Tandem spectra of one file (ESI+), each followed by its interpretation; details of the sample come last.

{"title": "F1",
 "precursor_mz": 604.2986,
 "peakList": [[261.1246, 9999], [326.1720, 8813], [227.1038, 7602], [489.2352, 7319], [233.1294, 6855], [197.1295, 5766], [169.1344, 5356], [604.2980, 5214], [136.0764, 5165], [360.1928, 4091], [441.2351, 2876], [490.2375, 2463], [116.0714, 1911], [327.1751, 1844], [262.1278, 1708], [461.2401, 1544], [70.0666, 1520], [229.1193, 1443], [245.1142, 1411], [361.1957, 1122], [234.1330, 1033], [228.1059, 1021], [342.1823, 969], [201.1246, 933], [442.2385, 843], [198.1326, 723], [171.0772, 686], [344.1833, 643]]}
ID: [M+H]+ of C29H41N5O9; probably beta-casochemotide-1, CC(C)C(NC(=O)C1CCCN1C(=O)C(N)Cc1ccc(O)cc1)C(=O)NC(CCC(=O)O)C(=O)N1CCCC1C(=O)O or a near isomer. Likely class: Polypeptides. RT 2.6 min.
Peak formulas, by exact mass: m/z 604.2980 C29H42N5O9+ precursor; m/z 489.2352 C24H33N4O7+ (loss of C5H9NO2); m/z 441.2351 C20H33N4O7+ (loss of C9H9NO2); m/z 360.1928 C19H26N3O4+; m/z 344.1833 C15H26N3O6+; m/z 342.1823 C19H24N3O3+; m/z 326.1720 C15H24N3O5+; m/z 261.1246 C14H17N2O3+; m/z 245.1142 C10H17N2O5+; m/z 233.1294 C13H17N2O2+; m/z 229.1193 C10H17N2O4+; m/z 227.1038 C10H15N2O4+; m/z 201.1246 C9H17N2O3+; m/z 197.1295 C10H17N2O2+; m/z 171.0772 C7H11N2O3+; m/z 169.1344 C9H17N2O+; m/z 136.0764 C8H10NO+; m/z 116.0714 C5H10NO2+
Chance of each structure for C29H41N5O9 [M+H]+: beta-casochemotide-1, CC(C)C(NC(=O)C1CCCN1C(=O)C(N)Cc1ccc(O)cc1)C(=O)NC(CCC(=O)O)C(=O)N1CCCC1C(=O)O: 74%; something else: 26%

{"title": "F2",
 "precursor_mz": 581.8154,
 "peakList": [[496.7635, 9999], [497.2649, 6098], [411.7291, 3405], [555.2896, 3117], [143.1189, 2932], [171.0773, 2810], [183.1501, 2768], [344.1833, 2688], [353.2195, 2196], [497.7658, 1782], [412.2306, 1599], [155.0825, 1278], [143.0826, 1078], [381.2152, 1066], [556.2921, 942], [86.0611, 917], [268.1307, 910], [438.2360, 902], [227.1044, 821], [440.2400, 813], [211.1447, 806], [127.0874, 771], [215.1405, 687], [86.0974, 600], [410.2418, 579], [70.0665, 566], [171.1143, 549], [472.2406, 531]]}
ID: By mass alone: 171.0773 C7H11N2O3+, 155.0825 C7H11N2O2+, 143.1189 C7H15N2O+, 143.0826 C6H11N2O2+, 127.0874 C6H11N2O+, 86.0974 C5H12N+, 86.0611 C4H8NO+. RT 2.6 min.

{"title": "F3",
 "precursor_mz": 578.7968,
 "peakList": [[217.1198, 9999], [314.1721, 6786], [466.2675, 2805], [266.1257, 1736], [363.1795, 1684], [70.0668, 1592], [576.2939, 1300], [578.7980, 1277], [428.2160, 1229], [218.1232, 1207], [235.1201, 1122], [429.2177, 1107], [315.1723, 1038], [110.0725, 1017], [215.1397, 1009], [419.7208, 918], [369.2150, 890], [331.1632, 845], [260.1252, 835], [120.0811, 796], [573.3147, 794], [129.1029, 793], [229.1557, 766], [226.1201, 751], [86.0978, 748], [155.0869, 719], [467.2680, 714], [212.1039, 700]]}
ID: By mass alone: 155.0869 C12H11+, 129.1029 C6H13N2O+, 120.0811 C8H10N+. RT 2.4 min.

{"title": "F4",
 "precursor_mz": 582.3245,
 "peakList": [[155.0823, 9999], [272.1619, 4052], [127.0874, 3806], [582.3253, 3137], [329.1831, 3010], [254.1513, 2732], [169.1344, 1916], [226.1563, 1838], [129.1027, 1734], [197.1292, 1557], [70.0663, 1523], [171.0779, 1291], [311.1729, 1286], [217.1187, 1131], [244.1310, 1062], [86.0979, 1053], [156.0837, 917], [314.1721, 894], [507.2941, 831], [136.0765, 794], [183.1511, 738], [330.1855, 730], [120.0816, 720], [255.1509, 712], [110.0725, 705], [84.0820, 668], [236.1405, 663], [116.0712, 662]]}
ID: By mass alone: 155.0823 C7H11N2O2+, 136.0765 C8H10NO+, 127.0874 C6H11N2O+, 120.0816 C8H10N+, 116.0712 C5H10NO2+, 84.0820 C5H10N+, 70.0663 C4H8N+. Commonly read as 70.0663 (proline immonium), though other structures fit. RT 2.5 min.

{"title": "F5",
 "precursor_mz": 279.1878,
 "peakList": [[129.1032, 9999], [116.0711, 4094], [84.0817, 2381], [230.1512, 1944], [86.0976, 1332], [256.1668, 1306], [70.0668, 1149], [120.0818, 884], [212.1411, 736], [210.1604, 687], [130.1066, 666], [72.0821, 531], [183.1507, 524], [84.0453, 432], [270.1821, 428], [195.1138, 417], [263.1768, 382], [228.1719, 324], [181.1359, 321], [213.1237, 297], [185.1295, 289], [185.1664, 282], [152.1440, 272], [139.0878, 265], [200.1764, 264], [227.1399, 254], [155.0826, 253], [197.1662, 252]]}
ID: By mass alone: 129.1032 C6H13N2O+, 120.0818 C8H10N+, 86.0976 C5H12N+, 84.0817 C5H10N+. Commonly read as 84.0817 (lysine or pipecolate immonium), though other structures fit. RT 2.4 min.

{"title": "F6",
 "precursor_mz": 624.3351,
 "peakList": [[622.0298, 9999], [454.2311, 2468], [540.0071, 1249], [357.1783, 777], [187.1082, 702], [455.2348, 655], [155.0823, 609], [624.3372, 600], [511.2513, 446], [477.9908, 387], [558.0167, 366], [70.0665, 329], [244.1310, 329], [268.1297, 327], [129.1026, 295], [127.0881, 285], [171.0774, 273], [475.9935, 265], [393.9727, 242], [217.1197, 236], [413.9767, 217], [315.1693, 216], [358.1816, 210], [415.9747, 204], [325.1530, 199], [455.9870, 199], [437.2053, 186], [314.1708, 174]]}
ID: Tentative composition C28H46N7O9+. Much of the strong signal is not assigned to this ion. RT 2.4 min.

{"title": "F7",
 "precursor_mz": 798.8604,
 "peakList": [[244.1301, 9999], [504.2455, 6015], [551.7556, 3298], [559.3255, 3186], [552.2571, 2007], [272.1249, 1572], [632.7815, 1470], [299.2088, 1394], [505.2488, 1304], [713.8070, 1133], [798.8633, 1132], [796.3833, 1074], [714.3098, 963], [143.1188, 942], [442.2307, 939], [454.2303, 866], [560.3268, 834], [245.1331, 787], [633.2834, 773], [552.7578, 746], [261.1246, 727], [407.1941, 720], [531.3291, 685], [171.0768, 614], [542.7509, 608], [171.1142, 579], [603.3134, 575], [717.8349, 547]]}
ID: By mass alone: 171.0768 C7H11N2O3+, 143.1188 C7H15N2O+. RT 2.3 min.

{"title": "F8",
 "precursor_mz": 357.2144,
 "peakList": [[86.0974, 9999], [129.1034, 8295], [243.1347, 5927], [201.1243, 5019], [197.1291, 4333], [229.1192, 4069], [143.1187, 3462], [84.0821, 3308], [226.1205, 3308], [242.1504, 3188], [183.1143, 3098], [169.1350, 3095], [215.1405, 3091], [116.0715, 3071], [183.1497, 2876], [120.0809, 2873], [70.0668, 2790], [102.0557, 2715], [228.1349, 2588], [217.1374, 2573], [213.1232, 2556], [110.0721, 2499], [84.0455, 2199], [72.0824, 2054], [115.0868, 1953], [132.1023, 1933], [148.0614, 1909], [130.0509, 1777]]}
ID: Tentative composition C16H29N4O5+. RT 2.5 min.
Peak formulas, by exact mass: m/z 243.1347 C11H19N2O4+ (loss of C5H10N2O); m/z 242.1504 C11H20N3O3+ (loss of C5H9NO2); m/z 229.1192 C10H17N2O4+ (loss of C6H12N2O); m/z 228.1349 C10H18N3O3+ (loss of C6H11NO2); m/z 226.1205 C10H16N3O3+ (loss of C6H13NO2); m/z 215.1405 C10H19N2O3+ (loss of C6H10N2O2); m/z 201.1243 C9H17N2O3+ (loss of C7H12N2O2); m/z 197.1291 C10H17N2O2+ (loss of C6H12N2O3); m/z 183.1497 C10H19N2O+ (loss of C6H10N2O4); m/z 183.1143 C9H15N2O2+ (loss of C7H14N2O3); m/z 169.1350 C9H17N2O+ (loss of C7H12N2O4); m/z 148.0614 C5H10NO4+; m/z 143.1187 C7H15N2O+; m/z 132.1023 C6H14NO2+; m/z 130.0509 C5H8NO3+; m/z 129.1034 C6H13N2O+; m/z 120.0809 C8H10N+; m/z 116.0715 C5H10NO2+; m/z 115.0868 C5H11N2O+; m/z 110.0721 C5H8N3+; m/z 102.0557 C4H8NO2+; m/z 86.0974 C5H12N+; m/z 84.0821 C5H10N+; m/z 84.0455 C4H6NO+
Chance of each structure for C16H28N4O5 [M+H]+: Leu-Gln-Pro, CC(C)CC(N)C(=O)NC(CCC(N)=O)C(=O)N1CCCC1C(=O)O: 8%; CCC(C)C(NC(=O)C(N)CCC(=O)O)C(=O)N1CCCC1C(N)=O (in silico): 5%; CC(C)CC(NC(=O)C(N)CCC(=O)O)C(=O)N1CCCC1C(N)=O (in silico): 4%; something else: 83%

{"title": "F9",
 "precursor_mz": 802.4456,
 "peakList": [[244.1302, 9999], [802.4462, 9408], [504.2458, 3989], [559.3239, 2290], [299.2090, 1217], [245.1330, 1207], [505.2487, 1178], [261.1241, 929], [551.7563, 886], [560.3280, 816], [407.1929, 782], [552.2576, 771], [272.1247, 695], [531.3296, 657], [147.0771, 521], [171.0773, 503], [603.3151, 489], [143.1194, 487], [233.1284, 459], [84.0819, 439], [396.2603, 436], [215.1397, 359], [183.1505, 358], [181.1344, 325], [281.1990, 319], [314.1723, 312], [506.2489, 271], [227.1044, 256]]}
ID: [M+H]+ of C38H59N9O10; a weak lead is CC(NC(=O)C(N)CCCCN)C(=O)NC(C(=O)N1CCCC1C(=O)NC(Cc1ccc(O)cc1)C(=O)N1CCCC1C(=O)NC(CCC(N)=O)C(=O)O)C(C)C or something close to it. Likely class: Carboxylic acids and derivatives. RT 2.3 min.
Peak formulas, by exact mass: m/z 802.4462 C38H60N9O10+ precursor; m/z 299.2090 C14H27N4O3+; m/z 272.1247 C11H18N3O5+; m/z 261.1241 C14H17N2O3+; m/z 244.1302 C10H18N3O4+; m/z 171.0773 C7H11N2O3+; m/z 147.0771 C5H11N2O3+; m/z 143.1194 C7H15N2O+; m/z 84.0819 C5H10N+
Chance of each structure for C38H59N9O10 [M+H]+: CC(NC(=O)C(N)CCCCN)C(=O)NC(C(=O)N1CCCC1C(=O)NC(Cc1ccc(O)cc1)C(=O)N1CCCC1C(=O)NC(CCC(N)=O)C(=O)O)C(C)C: 51%; CC(N)C(=O)NC(CCCCN)C(=O)NC(C(=O)N1CCCC1C(=O)NC(Cc1ccc(O)cc1)C(=O)N1CCCC1C(=O)NC(CCC(N)=O)C(=O)O)C(C)C (in silico): 4%; something else: 45%

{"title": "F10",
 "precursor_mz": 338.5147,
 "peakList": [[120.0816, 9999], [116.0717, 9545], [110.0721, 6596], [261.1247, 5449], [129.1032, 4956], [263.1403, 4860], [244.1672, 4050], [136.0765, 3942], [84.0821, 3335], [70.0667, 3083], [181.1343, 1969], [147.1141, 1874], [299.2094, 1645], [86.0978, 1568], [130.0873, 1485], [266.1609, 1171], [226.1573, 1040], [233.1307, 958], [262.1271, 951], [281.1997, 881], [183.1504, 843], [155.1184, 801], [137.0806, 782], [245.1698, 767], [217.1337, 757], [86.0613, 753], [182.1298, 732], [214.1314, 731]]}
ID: By mass alone: 136.0765 C8H10NO+, 130.0873 C6H12NO2+, 129.1032 C6H13N2O+, 120.0816 C8H10N+, 116.0717 C5H10NO2+, 86.0613 C4H8NO+. Commonly read as 136.0765 (tyrosine immonium), 120.0816 (phenylalanine immonium), though other structures fit. RT 2.5 min.

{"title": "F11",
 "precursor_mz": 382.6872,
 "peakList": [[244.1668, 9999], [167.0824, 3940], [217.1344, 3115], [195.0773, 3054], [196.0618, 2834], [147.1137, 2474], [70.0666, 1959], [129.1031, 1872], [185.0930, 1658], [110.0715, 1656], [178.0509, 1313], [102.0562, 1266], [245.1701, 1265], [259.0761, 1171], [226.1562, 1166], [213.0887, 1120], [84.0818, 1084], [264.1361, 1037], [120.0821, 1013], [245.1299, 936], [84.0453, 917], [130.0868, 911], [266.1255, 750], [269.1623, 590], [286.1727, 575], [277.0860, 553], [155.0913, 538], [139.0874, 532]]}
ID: By mass alone: 147.1137 C6H15N2O2+, 139.0874 C7H11N2O+, 129.1031 C6H13N2O+, 120.0821 C8H10N+, 110.0715 C5H8N3+, 102.0562 C4H8NO2+, 84.0818 C5H10N+, 84.0453 C4H6NO+. Commonly read as 110.0715 (histidine immonium), though other structures fit. RT 2.3 min.

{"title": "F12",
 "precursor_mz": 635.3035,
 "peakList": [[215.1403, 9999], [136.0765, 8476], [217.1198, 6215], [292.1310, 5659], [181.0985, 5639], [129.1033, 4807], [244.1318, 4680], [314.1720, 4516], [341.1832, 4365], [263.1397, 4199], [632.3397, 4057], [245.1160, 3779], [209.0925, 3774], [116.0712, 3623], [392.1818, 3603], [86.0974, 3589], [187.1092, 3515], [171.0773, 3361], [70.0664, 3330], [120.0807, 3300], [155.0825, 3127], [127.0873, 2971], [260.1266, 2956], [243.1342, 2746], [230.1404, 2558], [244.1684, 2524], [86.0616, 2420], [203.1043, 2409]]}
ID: Tentative composition C29H43N6O10+. This scan alone may not settle the call. RT 2.4 min.
Peak formulas, by exact mass: m/z 314.1720 C14H24N3O5+; m/z 292.1310 C14H18N3O4+; m/z 263.1397 C14H19N2O3+; m/z 260.1266 C10H18N3O5+; m/z 245.1160 C11H13N6O+; m/z 215.1403 C10H19N2O3+; m/z 209.0925 C10H13N2O3+; m/z 187.1092 C8H15N2O3+; m/z 181.0985 C9H13N2O2+; m/z 171.0773 C7H11N2O3+; m/z 155.0825 C7H11N2O2+; m/z 136.0765 C8H10NO+; m/z 129.1033 C6H13N2O+; m/z 127.0873 C6H11N2O+; m/z 120.0807 C8H10N+; m/z 116.0712 C5H10NO2+; m/z 86.0974 C5H12N+; m/z 70.0664 C4H8N+

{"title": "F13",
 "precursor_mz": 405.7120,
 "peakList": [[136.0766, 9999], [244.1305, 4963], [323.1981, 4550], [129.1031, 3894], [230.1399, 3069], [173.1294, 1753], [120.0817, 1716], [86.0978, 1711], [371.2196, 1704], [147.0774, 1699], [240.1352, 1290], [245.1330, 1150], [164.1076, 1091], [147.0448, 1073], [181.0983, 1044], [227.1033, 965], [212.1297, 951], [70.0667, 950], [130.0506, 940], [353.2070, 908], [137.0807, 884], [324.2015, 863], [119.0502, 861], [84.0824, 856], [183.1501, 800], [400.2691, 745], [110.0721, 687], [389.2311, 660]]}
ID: By mass alone: 147.0774 C5H11N2O3+, 136.0766 C8H10NO+, 130.0506 C5H8NO3+, 129.1031 C6H13N2O+, 120.0817 C8H10N+. Commonly read as 136.0766 (tyrosine immonium), 120.0817 (phenylalanine immonium), though other structures fit. RT 2.4 min.

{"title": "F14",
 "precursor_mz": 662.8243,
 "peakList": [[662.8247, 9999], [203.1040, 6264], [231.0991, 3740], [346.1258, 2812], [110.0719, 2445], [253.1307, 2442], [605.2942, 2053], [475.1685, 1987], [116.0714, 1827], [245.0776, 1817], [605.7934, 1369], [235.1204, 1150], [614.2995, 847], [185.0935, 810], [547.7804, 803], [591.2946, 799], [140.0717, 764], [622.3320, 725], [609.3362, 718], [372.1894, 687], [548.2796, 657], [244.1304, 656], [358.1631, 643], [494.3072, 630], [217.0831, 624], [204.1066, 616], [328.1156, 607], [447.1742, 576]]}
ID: By mass alone: 140.0717 C7H10NO2+, 116.0714 C5H10NO2+, 110.0719 C5H8N3+. Commonly read as 110.0719 (histidine immonium), though other structures fit. RT 2.6 min.

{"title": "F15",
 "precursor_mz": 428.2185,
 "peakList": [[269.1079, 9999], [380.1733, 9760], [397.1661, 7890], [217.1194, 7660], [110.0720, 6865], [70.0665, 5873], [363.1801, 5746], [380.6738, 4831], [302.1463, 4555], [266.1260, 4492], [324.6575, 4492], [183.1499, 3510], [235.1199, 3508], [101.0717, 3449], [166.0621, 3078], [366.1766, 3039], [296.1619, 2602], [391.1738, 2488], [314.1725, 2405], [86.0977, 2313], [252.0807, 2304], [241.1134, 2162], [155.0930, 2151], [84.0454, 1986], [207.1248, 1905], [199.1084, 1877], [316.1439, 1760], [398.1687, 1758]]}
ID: By mass alone: 155.0930 C6H11N4O+, 110.0720 C5H8N3+, 101.0717 C4H9N2O+, 86.0977 C5H12N+, 84.0454 C4H6NO+. Commonly read as 110.0720 (histidine immonium), 86.0977 (leucine or isoleucine immonium), 84.0454 (glutamate or glutamine fragment), though other structures fit. RT 2.4 min.

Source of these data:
Source: Bacteroides thetaiotaomicron
Mass spectrometer: impact HD
Preparation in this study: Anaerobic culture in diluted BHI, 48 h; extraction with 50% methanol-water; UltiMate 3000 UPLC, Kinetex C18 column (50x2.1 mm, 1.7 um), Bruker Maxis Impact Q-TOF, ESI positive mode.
Material: bacterial culture
Strain: VPI-5482
Setting: anaerobic
Extract: methanol-water (1:1)
Medium: diluted BHI
Time: 48 h
Treatment: reference chemical compound mix
Project: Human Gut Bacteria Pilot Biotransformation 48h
